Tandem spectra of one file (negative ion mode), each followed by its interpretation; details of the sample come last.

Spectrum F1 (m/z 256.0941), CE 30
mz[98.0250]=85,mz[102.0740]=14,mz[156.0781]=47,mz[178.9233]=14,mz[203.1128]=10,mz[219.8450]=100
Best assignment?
Tentative composition C10H14N3O5-. A better scan would help confirm this. tR 0.8 min.

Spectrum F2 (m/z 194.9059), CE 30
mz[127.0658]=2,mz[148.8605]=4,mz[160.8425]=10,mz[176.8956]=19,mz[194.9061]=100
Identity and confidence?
Likely inorganic or metal-containing ion. Confidence 0.65. tR 0.8 min.

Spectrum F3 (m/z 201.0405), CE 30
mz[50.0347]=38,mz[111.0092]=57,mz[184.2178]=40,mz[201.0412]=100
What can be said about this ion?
Tentative composition C8H9O6-. tR 0.8 min.

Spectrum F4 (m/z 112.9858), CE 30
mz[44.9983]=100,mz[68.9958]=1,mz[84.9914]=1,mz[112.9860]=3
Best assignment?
Tentative composition C2F3O2-. Some main peaks are unassigned, so the spectrum may be mixed. tR 0.8 min.

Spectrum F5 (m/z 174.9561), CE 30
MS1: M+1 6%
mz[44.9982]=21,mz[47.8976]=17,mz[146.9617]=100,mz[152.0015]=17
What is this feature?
Likely inorganic or metal-containing ion. Confidence 0.65. tR 0.8 min.

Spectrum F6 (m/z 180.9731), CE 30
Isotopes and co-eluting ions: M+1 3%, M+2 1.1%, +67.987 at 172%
mz[43.0074]=6,mz[44.9983]=100 CHO2-,mz[65.0891]=6,mz[101.0245]=6,mz[112.9859]=98 C2F3O2- loss of CHNaO2,mz[148.0187]=5
Which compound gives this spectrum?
[M-H+HCOONa]- of C2HF3O2, probably Trifluoroacetic acid, O=C(O)C(F)(F)F. Likely class: Carboxylic acids and derivatives. This ion alone may not settle the call. Confidence 0.78. tR 0.8 min.

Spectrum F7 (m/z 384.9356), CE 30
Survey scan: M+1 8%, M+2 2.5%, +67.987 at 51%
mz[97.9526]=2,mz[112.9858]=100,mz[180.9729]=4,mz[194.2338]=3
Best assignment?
Likely inorganic or metal-containing ion. Confidence 0.65. tR 0.9 min.

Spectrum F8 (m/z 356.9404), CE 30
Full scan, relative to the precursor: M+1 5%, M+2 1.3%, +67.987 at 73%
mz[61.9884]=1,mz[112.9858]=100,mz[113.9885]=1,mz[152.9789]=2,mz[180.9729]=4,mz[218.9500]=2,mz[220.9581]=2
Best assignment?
Likely salt cluster ion: C5H6O11Na5-. Confidence 0.85. tR 0.9 min.

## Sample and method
MS platform: Thermo Orbitrap Exploris 120
Preparation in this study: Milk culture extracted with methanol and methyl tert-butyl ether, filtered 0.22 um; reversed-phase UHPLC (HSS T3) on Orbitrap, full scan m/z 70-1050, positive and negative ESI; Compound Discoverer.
Method: negative ion mode
Strain: isolate B61
Material: sterilized milk culture
Treatment: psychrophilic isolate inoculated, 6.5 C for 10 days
Group: psychrophile
Title: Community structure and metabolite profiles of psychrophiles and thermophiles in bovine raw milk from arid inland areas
